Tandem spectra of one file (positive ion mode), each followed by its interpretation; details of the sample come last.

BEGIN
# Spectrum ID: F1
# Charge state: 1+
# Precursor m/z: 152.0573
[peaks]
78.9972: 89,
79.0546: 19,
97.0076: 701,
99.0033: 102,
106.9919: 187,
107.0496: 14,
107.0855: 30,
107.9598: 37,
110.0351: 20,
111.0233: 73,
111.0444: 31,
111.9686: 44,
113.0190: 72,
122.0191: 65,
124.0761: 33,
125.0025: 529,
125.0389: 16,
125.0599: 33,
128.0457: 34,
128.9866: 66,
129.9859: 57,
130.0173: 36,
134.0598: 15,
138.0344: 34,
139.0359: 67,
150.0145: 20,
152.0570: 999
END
Tentative composition C5H6N5O+. A better scan would help confirm this. Much of the strong signal is not assigned to this ion. Elutes at 0.9 min.

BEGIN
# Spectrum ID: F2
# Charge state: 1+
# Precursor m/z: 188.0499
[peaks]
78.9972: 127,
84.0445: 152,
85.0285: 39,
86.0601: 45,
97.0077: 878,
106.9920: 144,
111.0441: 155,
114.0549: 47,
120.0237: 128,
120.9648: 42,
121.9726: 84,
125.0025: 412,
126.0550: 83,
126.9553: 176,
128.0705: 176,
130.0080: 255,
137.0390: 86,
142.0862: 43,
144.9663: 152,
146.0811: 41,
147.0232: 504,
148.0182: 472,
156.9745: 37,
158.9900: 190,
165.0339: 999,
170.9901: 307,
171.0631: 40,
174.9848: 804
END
Small ions: 126.0550 C6H8NO2+, 111.0441 C6H7O2+, 84.0445 C4H6NO+. Possible markers: 84.0445 (glutamate or glutamine fragment). Elutes at 0.9 min.

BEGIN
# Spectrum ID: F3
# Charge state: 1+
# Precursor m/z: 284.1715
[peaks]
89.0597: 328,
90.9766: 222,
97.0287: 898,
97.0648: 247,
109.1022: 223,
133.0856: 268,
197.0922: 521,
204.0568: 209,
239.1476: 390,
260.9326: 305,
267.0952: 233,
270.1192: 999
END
Small ions: 97.0648 C6H9O+, 89.0597 C4H9O2+. Possible markers: 89.0597 (polyethylene glycol unit). Elutes at 0.9 min.

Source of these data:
Source given for the study: environmental samples
Acquired on: Q Exactive
Preparation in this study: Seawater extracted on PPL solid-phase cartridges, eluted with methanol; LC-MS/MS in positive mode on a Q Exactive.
Extract: PPL solid-phase extraction
Method: positive mode
Material: seawater dissolved organic matter
Data set: Marine DOM Hawaii K-Bay Survey
Keywords: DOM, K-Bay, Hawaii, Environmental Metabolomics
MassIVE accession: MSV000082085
